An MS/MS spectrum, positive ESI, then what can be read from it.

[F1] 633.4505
633.4467=100 precursor; 493.4015=17 C32H54NaO2+; 351.1921=10 C21H28NaO3+; 614.4844=9; 105.0699=9 C8H9+; 81.0699=9 C6H9+; 277.2160=8 C18H29O2+; 163.0364=8 C7H8NaO3+; 278.2195=7; 95.0855=7 C7H11+;
179.1431=7 C12H19O+; 147.1168=6 C11H15+; 338.2772=5; 71.0856=5 C5H11+; 67.0544=5 C5H7+; 99.0805=5 C6H11O+; 93.0699=5 C7H9+; 615.4892=5; 337.2737=4 C21H37O3+; 352.2559=4;
109.1012=4 C8H13+; 494.4050=4
Tentative composition C39H62NaO5+. RT = 598 s

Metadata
Sample origin: Alternaria
MS platform: Q Exactive
Study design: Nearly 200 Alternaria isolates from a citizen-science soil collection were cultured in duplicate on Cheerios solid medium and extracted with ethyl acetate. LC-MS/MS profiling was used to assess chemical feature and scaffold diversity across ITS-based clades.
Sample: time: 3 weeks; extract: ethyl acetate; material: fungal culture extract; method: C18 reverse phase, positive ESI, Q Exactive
Project: Chemical and Genetic Fungal Diversity
MassIVE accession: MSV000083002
